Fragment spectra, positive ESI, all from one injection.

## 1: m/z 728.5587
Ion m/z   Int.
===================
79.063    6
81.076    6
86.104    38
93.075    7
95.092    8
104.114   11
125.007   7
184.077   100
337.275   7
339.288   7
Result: Best ion formula, uncertain: C41H79NO7P+. RT = 4.2 min.
Peak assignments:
  184.077: C12H10NO+
  337.275: C21H37O3+
  339.288: C21H39O3+

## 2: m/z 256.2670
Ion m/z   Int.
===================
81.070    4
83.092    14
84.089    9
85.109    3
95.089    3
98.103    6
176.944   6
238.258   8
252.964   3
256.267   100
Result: Neutral losses: H2O to 238.258. Formula: undetermined. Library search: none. RT = 4.3 min

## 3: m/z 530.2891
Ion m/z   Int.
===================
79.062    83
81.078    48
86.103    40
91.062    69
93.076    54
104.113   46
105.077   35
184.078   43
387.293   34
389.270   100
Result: Neutral losses: C2H8NO4P to 389.270. Formula: undetermined. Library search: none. RT = 3.0 min

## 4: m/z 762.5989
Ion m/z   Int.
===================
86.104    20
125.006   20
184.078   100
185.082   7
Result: C42H85NO8P+; most likely C42H84NO8P as [M+H]+. No structure assigned. Class: Glycerophospholipids. RT = 3.7 min.
Peak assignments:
  184.078: C12H10NO+

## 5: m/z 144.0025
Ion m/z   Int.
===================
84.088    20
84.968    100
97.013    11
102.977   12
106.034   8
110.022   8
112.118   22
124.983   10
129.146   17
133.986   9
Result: Likely inorganic or metal-containing ion. RT = 0.2 min

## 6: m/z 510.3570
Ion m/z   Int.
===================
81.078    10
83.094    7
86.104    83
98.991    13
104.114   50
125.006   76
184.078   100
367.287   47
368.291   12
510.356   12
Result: C25H53NO7P+; most likely C25H52NO7P as [M+H]+. No structure assigned. Much of the strong signal is not assigned to this ion. RT = 3.1 min

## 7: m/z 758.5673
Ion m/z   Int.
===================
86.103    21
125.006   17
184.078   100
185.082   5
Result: A weak lead: PC 34:2, C42H80NO8P, [M+H]+. RT = 4.3 min.
Peak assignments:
  184.078: C12H10NO+

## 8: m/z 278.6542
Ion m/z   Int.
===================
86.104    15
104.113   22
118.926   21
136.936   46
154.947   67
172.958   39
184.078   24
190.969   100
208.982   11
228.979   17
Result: Likely inorganic or metal-containing ion. RT = 3.2 min

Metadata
Organism: Mus musculus
Mass spectrometer: impact
Study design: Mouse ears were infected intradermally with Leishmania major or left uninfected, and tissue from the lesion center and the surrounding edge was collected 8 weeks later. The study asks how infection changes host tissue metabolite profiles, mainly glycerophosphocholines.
Treatment: Leishmania major infection
Time: 8 weeks post-infection
Extract: organic (dichloromethane:methanol 3:1)
Material: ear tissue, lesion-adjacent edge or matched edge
Title: Leishmania major ear infection Apr 2017
